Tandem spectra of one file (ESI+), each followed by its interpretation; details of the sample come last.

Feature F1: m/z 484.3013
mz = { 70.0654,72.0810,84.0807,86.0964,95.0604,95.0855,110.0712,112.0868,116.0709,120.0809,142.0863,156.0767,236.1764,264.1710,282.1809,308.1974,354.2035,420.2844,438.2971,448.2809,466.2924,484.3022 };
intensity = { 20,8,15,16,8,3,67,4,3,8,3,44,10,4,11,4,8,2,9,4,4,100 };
annotation = ["C4H8N+","C4H10N+","C5H10N+","C5H12N+","C5H7N2+","C7H11+","C5H8N3+","C5H10N3+","C5H10NO2+","C8H10N+","C7H12NO2+","C6H10N3O2+","C13H22N3O+","C14H22N3O2+","C14H24N3O3+","C16H26N3O3+","","","C23H40N3O5+ loss of CH2O2","C24H38N3O5+ loss of 2 H2O","C24H40N3O6+ loss of H2O","precursor"]
Identity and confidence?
Tentative composition C24H42N3O7+. Elutes at 3.2 min.

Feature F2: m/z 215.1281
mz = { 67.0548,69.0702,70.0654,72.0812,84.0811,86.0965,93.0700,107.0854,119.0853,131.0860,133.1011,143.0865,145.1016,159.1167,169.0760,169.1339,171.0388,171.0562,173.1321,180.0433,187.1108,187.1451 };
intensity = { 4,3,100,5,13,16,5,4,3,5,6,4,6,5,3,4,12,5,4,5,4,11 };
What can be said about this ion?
By mass alone: 86.0965 C5H12N+, 84.0811 C5H10N+, 72.0812 C4H10N+, 70.0654 C4H8N+. Often a marker: 86.0965 (leucine or isoleucine immonium), 70.0654 (proline immonium); isomers are possible. Ranked ion formulas (unconfirmed): C12H15N4+ (70% of fragment height). Elutes at 3.2 min.

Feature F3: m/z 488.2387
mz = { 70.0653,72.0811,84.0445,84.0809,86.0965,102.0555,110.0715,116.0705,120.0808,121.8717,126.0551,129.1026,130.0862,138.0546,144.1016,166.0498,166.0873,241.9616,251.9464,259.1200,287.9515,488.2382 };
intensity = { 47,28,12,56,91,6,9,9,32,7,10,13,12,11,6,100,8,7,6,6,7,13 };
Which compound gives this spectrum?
By mass alone: 138.0546 C7H8NO2+, 130.0862 C6H12NO2+, 129.1026 C6H13N2O+, 126.0551 C6H8NO2+, 120.0808 C8H10N+, 116.0705 C5H10NO2+, 102.0555 C4H8NO2+, 86.0965 C5H12N+, 84.0809 C5H10N+, 84.0445 C4H6NO+, 72.0811 C4H10N+, 70.0653 C4H8N+. Often a marker: 120.0808 (phenylalanine immonium), 86.0965 (leucine or isoleucine immonium), 84.0809 (lysine or pipecolate immonium); isomers are possible. Ranked ion formulas (unconfirmed): C25H34N3O7+ (85% of fragment height). Elutes at 3.2 min.

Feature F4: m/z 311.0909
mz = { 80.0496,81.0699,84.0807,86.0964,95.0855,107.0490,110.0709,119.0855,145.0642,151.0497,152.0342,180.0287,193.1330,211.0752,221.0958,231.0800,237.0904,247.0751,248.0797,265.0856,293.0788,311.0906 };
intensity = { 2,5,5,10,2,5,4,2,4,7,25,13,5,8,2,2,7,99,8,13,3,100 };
annotation = ["","C6H9+","","","","C7H7O+","","","C10H9O+","","","","","C14H11O2+","","","C16H13O2+ loss of C2H2O3","C17H11O2+ loss of CH2O2 + H2O","","C17H13O3+ loss of CH2O2","","precursor"]
What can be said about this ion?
Ion C18H15O5+, likely [M+H]+ of C18H14O5; structure open. Elutes at 3.2 min.

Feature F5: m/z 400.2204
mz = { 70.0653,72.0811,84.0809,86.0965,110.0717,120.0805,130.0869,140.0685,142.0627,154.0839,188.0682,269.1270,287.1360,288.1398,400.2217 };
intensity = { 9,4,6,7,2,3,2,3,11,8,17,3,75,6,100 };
annotation = ["C4H8N+","C4H10N+","C5H10N+","C5H12N+","","","","","C8H9NNa+","C6H13NNaO2+","C9H11NNaO2+","C14H18N2NaO2+","C14H20N2NaO3+","","precursor"]
What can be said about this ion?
Ion C20H31N3NaO4+, likely [M+Na]+ of C20H31N3O4; structure open. This scan alone may not settle the call. Elutes at 3.2 min.

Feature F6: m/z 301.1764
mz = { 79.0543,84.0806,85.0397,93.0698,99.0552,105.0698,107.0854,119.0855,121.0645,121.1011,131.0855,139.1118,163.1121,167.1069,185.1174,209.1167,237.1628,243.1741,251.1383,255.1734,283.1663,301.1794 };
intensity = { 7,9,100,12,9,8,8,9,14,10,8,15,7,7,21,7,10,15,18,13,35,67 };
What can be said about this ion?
Losses from the precursor: H2O to 283.1663. Ranked ion formulas (unconfirmed): C14H25N2O5+ (86% of fragment height); C15H21N6O+ (67% of fragment height). If right, neutral C14H24N2O5, [M+H]+. Under C14H25N2O5+: peaks explained: 283.1663 C14H23N2O4+, 251.1383 C13H19N2O3+, 209.1167 C12H17O3+, 185.1174 C10H17O3+, 167.1069 C10H15O2+, 163.1121 C11H15O+, 139.1118 C9H15O+, 131.0855 C10H11+, 121.1011 C9H13+, 121.0645 C8H9O+, 119.0855 C9H11+, 107.0854 C8H11+, 105.0698 C8H9+, 99.0552 C4H7N2O+, 93.0698 C7H9+, 85.0397 C3H5N2O+, 84.0806 C5H10N+, 79.0543 C6H7+. Elutes at 3.2 min.

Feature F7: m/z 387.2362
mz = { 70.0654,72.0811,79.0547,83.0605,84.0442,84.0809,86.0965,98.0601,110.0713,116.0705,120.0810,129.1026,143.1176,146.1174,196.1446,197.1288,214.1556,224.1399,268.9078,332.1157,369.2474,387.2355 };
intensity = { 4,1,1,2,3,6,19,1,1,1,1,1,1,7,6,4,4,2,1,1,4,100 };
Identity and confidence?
By mass alone: 146.1174 C7H16NO2+, 143.1176 C7H15N2O+, 129.1026 C6H13N2O+, 120.0810 C8H10N+, 116.0705 C5H10NO2+, 110.0713 C5H8N3+, 98.0601 C5H8NO+, 86.0965 C5H12N+, 84.0809 C5H10N+, 84.0442 C4H6NO+, 83.0605 C4H7N2+, 72.0811 C4H10N+, 70.0654 C4H8N+. Often a marker: 86.0965 (leucine or isoleucine immonium), 84.0809 (lysine or pipecolate immonium), 84.0442 (glutamate or glutamine fragment); isomers are possible. Elutes at 3.2 min.

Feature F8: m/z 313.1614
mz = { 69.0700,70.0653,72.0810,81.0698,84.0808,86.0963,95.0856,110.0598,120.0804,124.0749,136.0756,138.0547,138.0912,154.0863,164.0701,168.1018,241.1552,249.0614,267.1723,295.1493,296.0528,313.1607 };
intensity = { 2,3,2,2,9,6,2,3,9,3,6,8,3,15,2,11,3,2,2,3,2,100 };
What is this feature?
By mass alone: 138.0912 C8H12NO+, 138.0547 C7H8NO2+, 136.0756 C8H10NO+, 120.0804 C8H10N+, 110.0598 C6H8NO+, 95.0856 C7H11+, 86.0963 C5H12N+, 84.0808 C5H10N+, 81.0698 C6H9+, 72.0810 C4H10N+, 70.0653 C4H8N+, 69.0700 C5H9+. Often a marker: 136.0756 (tyrosine immonium), 120.0804 (phenylalanine immonium), 86.0963 (leucine or isoleucine immonium); isomers are possible. Ranked ion formulas (unconfirmed): C11H25N2O8+ (90% of fragment height). Elutes at 3.2 min.

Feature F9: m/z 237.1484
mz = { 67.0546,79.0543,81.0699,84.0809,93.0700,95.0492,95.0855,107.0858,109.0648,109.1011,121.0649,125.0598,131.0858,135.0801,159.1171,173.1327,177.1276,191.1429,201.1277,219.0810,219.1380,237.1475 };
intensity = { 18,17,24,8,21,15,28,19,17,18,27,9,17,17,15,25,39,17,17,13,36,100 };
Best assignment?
Losses from the precursor: H2O to 219.1380, 2 H2O to 201.1277, C2H4O2 to 177.1276, CH2O2 + H2O to 173.1327. By mass alone: 173.1327 C13H17+, 159.1171 C12H15+, 131.0858 C10H11+, 125.0598 C7H9O2+, 121.0649 C8H9O+, 109.1011 C8H13+, 109.0648 C7H9O+, 107.0858 C8H11+, 95.0855 C7H11+, 95.0492 C6H7O+, 93.0700 C7H9+, 84.0809 C5H10N+, 81.0699 C6H9+, 79.0543 C6H7+, 67.0546 C5H7+. Often a marker: 84.0809 (lysine or pipecolate immonium); isomers are possible. Elutes at 3.2 min.

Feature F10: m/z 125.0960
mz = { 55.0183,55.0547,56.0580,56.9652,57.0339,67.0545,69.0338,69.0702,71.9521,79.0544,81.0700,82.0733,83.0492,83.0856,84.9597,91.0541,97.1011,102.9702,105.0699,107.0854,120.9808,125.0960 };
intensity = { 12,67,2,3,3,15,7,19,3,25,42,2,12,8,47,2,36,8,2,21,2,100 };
annotation = ["C3H3O+ loss of C5H10","C4H7+ loss of C4H6O","","","C3H5O+ loss of C5H8","C5H7+ loss of C3H6O","C4H5O+ loss of C4H8","C5H9+ loss of C3H4O","","C6H7+ loss of C2H6O","C6H9+ loss of C2H4O","","C5H7O+ loss of C3H6","C6H11+ loss of C2H2O","","","C7H13+ loss of CO","","","C8H11+ loss of H2O","","precursor"]
Best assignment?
Ion C8H13O+, likely [M+H]+ of C8H12O; structure open. Elutes at 3.2 min.

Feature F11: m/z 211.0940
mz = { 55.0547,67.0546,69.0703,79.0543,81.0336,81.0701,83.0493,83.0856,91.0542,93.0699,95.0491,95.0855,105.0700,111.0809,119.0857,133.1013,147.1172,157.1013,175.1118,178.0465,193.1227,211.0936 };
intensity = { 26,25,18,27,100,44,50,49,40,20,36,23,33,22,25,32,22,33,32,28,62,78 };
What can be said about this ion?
By mass alone: 111.0809 C7H11O+, 95.0855 C7H11+, 83.0856 C6H11+, 83.0493 C5H7O+, 81.0701 C6H9+, 69.0703 C5H9+, 67.0546 C5H7+, 55.0547 C4H7+. Elutes at 3.3 min.

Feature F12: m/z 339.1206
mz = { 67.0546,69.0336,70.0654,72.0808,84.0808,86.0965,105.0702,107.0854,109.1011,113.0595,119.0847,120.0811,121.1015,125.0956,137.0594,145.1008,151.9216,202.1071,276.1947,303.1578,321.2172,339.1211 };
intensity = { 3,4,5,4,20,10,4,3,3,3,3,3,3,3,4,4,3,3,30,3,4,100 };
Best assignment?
By mass alone: 145.1008 C11H13+, 121.1015 C9H13+, 120.0811 C8H10N+, 119.0847 C9H11+, 113.0595 C6H9O2+, 109.1011 C8H13+, 107.0854 C8H11+, 105.0702 C8H9+, 86.0965 C5H12N+, 84.0808 C5H10N+, 72.0808 C4H10N+, 70.0654 C4H8N+, 69.0336 C4H5O+, 67.0546 C5H7+. Often a marker: 86.0965 (leucine or isoleucine immonium), 84.0808 (lysine or pipecolate immonium), 70.0654 (proline immonium); isomers are possible. Elutes at 3.3 min.

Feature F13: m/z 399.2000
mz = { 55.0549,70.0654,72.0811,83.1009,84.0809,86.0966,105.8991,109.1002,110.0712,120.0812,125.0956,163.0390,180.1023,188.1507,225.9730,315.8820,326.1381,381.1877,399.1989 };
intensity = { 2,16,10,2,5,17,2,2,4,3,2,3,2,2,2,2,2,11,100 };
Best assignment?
By mass alone: 120.0812 C8H10N+, 110.0712 C5H8N3+, 86.0966 C5H12N+, 84.0809 C5H10N+, 72.0811 C4H10N+, 70.0654 C4H8N+, 55.0549 C4H7+. Often a marker: 120.0812 (phenylalanine immonium), 110.0712 (histidine immonium), 86.0966 (leucine or isoleucine immonium); isomers are possible. Ranked ion formulas (unconfirmed): C19H28N4NaO4+ (72% of fragment height). Elutes at 3.3 min.

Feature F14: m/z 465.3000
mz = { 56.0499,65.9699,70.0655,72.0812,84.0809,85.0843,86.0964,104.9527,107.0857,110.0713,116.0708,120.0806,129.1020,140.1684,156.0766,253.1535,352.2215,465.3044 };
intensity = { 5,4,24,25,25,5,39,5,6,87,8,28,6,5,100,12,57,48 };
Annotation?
By mass alone: 156.0766 C6H10N3O2+, 129.1020 C6H13N2O+, 120.0806 C8H10N+, 116.0708 C5H10NO2+, 110.0713 C5H8N3+, 107.0857 C8H11+, 86.0964 C5H12N+, 84.0809 C5H10N+, 72.0812 C4H10N+, 70.0655 C4H8N+, 56.0499 C3H6N+. Often a marker: 120.0806 (phenylalanine immonium), 110.0713 (histidine immonium), 86.0964 (leucine or isoleucine immonium); isomers are possible. Elutes at 3.3 min.

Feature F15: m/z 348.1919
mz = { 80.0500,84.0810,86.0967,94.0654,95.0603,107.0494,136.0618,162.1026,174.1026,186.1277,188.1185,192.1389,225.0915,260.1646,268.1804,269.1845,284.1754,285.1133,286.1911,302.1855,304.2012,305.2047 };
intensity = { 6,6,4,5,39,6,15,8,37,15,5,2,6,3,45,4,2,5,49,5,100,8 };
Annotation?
By mass alone: 162.1026 C9H12N3+, 136.0618 C5H6N5+, 107.0494 C7H7O+, 95.0603 C5H7N2+, 94.0654 C6H8N+, 84.0810 C5H10N+, 80.0500 C5H6N+. Often a marker: 136.0618 (protonated adenine); isomers are possible. Ranked ion formulas (unconfirmed): C18H26N3O4+ (88% of fragment height). Elutes at 3.3 min.

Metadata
Sample origin: Mus musculus
Mass spectrometer: Q Exactive
Strain: C57BL/6N
Treatment: MV
Extract: methanol-water (1:1)
Latitude and longitude as deposited: 42.06 N, 87.67 W
Material: stool
Sleep: sleep deprivation
Time: necropsy
Method: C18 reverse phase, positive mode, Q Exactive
Project: ONR Primary - Stool
Accession: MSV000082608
